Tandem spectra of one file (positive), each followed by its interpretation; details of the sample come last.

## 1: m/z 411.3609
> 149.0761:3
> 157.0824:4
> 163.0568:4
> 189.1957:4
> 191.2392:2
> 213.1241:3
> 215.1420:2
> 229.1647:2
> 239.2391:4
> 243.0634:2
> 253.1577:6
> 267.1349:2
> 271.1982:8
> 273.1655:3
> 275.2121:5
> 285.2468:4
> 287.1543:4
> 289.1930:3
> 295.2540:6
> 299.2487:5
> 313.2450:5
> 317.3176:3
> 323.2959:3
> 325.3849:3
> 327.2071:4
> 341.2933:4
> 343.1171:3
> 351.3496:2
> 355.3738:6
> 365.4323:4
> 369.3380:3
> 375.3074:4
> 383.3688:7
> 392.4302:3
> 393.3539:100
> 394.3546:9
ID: Ion formula probably C29H47O+. A better scan would help confirm this. RT = 830 s

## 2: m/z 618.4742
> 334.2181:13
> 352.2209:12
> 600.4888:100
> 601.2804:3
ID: Ion formula C34H68NO6S+; adduct and structure open. A better scan would help confirm this. Some main peaks are unassigned, so the spectrum may be mixed. RT = 845 s

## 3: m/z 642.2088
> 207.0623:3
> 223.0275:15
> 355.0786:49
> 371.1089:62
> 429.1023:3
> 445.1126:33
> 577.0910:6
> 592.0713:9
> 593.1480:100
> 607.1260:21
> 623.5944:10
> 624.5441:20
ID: Reads as siloxane background ion. A better scan would help confirm this. Estimated probability 0.93. RT = 804 s

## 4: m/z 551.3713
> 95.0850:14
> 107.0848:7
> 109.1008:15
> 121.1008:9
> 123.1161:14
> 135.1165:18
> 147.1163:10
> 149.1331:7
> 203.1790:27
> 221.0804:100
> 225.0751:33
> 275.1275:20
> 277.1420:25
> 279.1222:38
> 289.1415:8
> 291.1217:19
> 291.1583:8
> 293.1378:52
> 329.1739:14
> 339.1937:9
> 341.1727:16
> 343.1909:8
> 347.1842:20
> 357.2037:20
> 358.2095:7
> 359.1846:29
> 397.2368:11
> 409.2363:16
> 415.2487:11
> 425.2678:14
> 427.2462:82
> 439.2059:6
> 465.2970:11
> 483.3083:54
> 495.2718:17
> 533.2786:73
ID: Ion formula probably C35H51O5+. Class: Prenol lipids. Estimated probability 0.72. RT = 834 s.
Chance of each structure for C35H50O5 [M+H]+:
  CC(C)=CCCC1(C)C(CC=C(C)C)CC2(CC=C(C)C)C(=O)C1(C(=O)C(C)C)C(=O)C1=C2OC(C)(C)C2OC12 (in silico) 6%
  CC(C)=CCCC(C)=CCC12CC3C(C4OC4(C)C)C(CC=C(C)C)(C1=O)C(=O)C(C(=O)C(C)C)(C2=O)C3(C)C 4%
  none of these 90%
Fragment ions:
  483.3083 = C30H43O5+ (C5H8 lost)
  465.2970 = C30H41O4+ (C5H10O lost)
  427.2462 = C26H35O5+ (C9H16 lost)
  425.2678 = C27H37O4+ (C8H14O lost)
  415.2487 = C25H35O5+ (C10H16 lost)
  409.2363 = C26H33O4+ (C9H18O lost)
  397.2368 = C25H33O4+ (C10H18O lost)
  359.1846 = C21H27O5+ (C14H24 lost)
  357.2037 = C22H29O4+ (C13H22O lost)
  347.1842 = C20H27O5+
  343.1909 = C21H27O4+
  341.1727 = C21H25O4+
  339.1937 = C22H27O3+
  329.1739 = C20H25O4+
  293.1378 = C16H21O5+
  291.1583 = C17H23O4+
  291.1217 = C16H19O5+
  289.1415 = C17H21O4+
  279.1222 = C15H19O5+
  277.1420 = C16H21O4+
  275.1275 = C16H19O4+
  225.0751 = C11H13O5+
  221.0804 = C12H13O4+
  203.1790 = C15H23+
  147.1163 = C11H15+
  135.1165 = C10H15+
  123.1161 = C9H15+
  121.1008 = C9H13+
  109.1008 = C8H13+
  107.0848 = C8H11+
  95.0850 = C7H11+

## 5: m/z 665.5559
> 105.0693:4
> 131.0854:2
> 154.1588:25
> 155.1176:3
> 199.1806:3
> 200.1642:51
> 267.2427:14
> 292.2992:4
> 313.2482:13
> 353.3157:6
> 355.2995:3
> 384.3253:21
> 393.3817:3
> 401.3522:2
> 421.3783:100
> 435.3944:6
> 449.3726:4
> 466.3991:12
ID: Low-mass fragments fit 154.1588 C10H20N+. Candidate ion formulas, none certain: C38H73N4O5+ (88% of fragment height). RT = 848 s

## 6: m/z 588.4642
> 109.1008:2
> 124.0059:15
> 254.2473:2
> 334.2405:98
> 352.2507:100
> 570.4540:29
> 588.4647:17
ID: [M+H]+ of C33H65NO5S; a weak lead is CCCCCCC=CCCCCCCCC(=O)NC(CS(=O)(=O)O)C(O)CCCCCCCCCCCCCC or something close to it. Class: Fatty Acyls. Estimated probability 0.59. RT = 834 s.
Chance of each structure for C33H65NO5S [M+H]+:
  CCCCCCC=CCCCCCCCC(=O)NC(CS(=O)(=O)O)C(O)CCCCCCCCCCCCCC 59%
  none of these 41%
Fragment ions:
  588.4647 = precursor
  570.4540 = C33H64NO4S+ (H2O lost)
  352.2507 = C17H38NO4S+
  334.2405 = C17H36NO3S+
  124.0059 = C2H6NO3S+

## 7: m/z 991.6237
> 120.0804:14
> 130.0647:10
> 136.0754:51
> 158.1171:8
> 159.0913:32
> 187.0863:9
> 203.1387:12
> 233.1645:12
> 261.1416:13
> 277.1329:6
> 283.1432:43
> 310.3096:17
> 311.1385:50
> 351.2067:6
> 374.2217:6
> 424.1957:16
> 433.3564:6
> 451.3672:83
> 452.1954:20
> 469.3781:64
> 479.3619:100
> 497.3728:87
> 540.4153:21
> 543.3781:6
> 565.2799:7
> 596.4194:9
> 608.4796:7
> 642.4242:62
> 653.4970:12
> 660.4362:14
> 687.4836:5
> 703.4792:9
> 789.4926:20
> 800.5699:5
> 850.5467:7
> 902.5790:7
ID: Low-mass fragments fit 159.0913 C10H11N2+, 158.1171 C8H16NO2+, 136.0754 C8H10NO+, 130.0647 C9H8N+, 120.0804 C8H10N+. RT = 831 s

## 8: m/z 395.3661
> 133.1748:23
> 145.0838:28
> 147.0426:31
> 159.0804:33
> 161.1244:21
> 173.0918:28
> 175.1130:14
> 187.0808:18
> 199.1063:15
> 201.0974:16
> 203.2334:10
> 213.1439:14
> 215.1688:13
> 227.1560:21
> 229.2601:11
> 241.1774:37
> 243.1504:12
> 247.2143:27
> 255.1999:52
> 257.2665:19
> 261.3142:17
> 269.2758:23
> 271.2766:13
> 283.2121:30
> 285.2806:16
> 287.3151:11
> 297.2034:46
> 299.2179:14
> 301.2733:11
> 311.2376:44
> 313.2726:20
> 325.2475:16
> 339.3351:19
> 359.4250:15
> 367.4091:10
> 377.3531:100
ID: Ion formula probably C29H47+. A better scan would help confirm this. Some main peaks are unassigned, so the spectrum may be mixed. RT = 842 s

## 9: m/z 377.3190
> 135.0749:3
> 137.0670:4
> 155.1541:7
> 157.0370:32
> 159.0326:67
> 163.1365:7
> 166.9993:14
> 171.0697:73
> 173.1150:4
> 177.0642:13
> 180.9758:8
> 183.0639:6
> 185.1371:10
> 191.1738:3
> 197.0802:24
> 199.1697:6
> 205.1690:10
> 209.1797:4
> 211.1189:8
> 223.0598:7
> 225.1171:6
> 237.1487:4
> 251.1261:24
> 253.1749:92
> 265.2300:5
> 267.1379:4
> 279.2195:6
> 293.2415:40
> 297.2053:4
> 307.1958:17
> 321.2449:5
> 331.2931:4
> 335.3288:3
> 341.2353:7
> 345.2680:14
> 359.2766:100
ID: Ion formula probably C28H41+. A better scan would help confirm this. Some main peaks are unassigned, so the spectrum may be mixed. RT = 846 s

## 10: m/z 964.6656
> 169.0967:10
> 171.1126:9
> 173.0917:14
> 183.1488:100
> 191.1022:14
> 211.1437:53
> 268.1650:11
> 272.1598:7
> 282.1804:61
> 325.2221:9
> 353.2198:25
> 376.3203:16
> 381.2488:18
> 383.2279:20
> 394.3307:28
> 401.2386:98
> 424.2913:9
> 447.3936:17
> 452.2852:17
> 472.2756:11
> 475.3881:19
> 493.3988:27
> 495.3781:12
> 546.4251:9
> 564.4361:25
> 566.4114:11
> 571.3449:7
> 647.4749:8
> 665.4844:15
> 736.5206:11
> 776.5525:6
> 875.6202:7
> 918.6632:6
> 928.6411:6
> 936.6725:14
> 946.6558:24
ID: Likely Peptidolipin NA, CCCCCCCCCCCCCCCCCC1CC(=O)NC(C(C)O)C(=O)NC(C(C)C)C(=O)NC(C)C(=O)N2CCCC2C(=O)NC(C(C)CC)C(=O)NC(C)C(=O)NC(C(C)O)C(=O)O1 or a close isomer (C50H89N7O11, [M+H]+). Class: Peptidomimetics. Estimated probability 0.75. RT = 846 s.
Chance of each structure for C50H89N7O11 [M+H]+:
  Peptidolipin NA, CCCCCCCCCCCCCCCCCC1CC(=O)NC(C(C)O)C(=O)NC(C(C)C)C(=O)NC(C)C(=O)N2CCCC2C(=O)NC(C(C)CC)C(=O)NC(C)C(=O)NC(C(C)O)C(=O)O1 75%
  none of these 25%
Fragment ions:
  946.6558 = C50H88N7O10+ (H2O lost)
  936.6725 = C49H90N7O10+ (CO lost)
  928.6411 = C50H86N7O9+ (2 H2O lost)
  918.6632 = C49H88N7O9+ (CH2O2 lost)
  875.6202 = C47H83N6O9+ (C3H7NO2 lost)
  736.5206 = C39H70N5O8+
  647.4749 = C36H63N4O6+
  566.4114 = C26H56N5O8+
  546.4251 = C32H56N3O4+
  475.3881 = C29H51N2O3+
  447.3936 = C28H51N2O2+
  394.3307 = C24H44NO3+
  376.3203 = C24H42NO2+
  282.1804 = C14H24N3O3+
  268.1650 = C13H22N3O3+
  211.1437 = C11H19N2O2+
  191.1022 = C7H15N2O4+
  183.1488 = C10H19N2O+
  173.0917 = C7H13N2O3+
  171.1126 = C8H15N2O2+
  169.0967 = C8H13N2O2+

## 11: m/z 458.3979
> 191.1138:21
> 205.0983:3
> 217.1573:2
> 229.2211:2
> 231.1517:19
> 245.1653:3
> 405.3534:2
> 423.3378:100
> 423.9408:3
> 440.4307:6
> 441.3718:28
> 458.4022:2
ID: Ion formula C30H52NO2+; adduct and structure open. A better scan would help confirm this. Some main peaks are unassigned, so the spectrum may be mixed. RT = 826 s

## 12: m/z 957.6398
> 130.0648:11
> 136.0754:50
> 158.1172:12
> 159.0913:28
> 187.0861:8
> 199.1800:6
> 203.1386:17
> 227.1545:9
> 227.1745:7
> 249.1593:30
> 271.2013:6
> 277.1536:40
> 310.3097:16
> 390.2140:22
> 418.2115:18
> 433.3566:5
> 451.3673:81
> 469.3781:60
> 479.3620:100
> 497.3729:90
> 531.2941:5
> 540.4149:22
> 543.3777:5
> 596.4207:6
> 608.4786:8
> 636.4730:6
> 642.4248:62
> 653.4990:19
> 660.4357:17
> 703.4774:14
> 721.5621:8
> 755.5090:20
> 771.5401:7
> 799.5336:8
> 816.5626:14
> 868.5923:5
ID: Low-mass fragments fit 159.0913 C10H11N2+, 158.1172 C8H16NO2+, 136.0754 C8H10NO+, 130.0648 C9H8N+. RT = 835 s

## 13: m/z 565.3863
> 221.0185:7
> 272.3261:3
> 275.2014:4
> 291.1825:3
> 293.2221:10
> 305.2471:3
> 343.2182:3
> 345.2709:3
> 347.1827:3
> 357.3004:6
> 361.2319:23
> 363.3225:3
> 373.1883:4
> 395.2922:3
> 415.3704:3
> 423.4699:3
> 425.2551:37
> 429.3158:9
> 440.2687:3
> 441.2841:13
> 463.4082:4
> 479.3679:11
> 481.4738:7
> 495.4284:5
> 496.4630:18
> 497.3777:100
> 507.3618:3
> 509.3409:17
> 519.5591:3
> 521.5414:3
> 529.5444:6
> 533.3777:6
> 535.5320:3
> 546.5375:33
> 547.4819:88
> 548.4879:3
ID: Ion formula C36H53O5+; adduct and structure open. A better scan would help confirm this. Some main peaks are unassigned, so the spectrum may be mixed. RT = 824 s

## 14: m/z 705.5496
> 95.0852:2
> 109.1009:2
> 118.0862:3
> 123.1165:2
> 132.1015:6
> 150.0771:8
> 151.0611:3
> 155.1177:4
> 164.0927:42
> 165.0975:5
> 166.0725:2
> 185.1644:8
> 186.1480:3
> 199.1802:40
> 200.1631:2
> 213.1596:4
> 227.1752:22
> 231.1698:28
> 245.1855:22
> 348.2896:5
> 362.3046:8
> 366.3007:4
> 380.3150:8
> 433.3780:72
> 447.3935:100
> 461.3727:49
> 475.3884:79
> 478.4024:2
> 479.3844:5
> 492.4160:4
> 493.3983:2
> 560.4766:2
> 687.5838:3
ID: Low-mass fragments fit 164.0927 C7H10N5+, 150.0771 C6H8N5+, 132.1015 C6H14NO2+. RT = 820 s

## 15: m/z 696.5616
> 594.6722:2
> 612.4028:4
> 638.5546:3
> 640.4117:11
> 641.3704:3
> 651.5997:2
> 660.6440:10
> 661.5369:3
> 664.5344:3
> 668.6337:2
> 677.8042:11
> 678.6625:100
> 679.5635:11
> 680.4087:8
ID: Reads as inorganic or metal-containing ion. Estimated probability 0.65. RT = 809 s

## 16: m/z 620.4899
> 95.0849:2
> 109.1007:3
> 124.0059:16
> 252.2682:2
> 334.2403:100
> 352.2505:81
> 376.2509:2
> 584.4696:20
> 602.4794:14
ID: [M+H]+ of C34H69NO6S; a weak lead is Sulfobacin A, CC(C)CCCCCCCCCCCC(O)CC(=O)NC(CS(=O)(=O)O)C(O)CCCCCCCCCCCC(C)C or something close to it. Class: Fatty Acyls. Estimated probability 0.53. RT = 824 s.
Chance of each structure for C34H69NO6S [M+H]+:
  Sulfobacin A, CC(C)CCCCCCCCCCCC(O)CC(=O)NC(CS(=O)(=O)O)C(O)CCCCCCCCCCCC(C)C 53%
  CCCCCCCCCCCCCCCC(O)C(=O)NC(CS(=O)(=O)O)C(O)CCCCCCCCCCCCCC 9%
  none of these 38%
Fragment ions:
  602.4794 = C34H68NO5S+ (H2O lost)
  584.4696 = C34H66NO4S+ (2 H2O lost)
  352.2505 = C17H38NO4S+
  334.2403 = C17H36NO3S+
  124.0059 = C2H6NO3S+

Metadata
Source given for the study: soil microbial community
MS platform: LTQ Orbitrap Velos Pro
Study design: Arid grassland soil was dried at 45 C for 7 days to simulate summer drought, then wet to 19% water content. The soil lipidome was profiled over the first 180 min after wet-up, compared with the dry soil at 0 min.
Time: 30 min after wet-up
Treatment: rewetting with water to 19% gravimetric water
Material: arid grassland soil
Method: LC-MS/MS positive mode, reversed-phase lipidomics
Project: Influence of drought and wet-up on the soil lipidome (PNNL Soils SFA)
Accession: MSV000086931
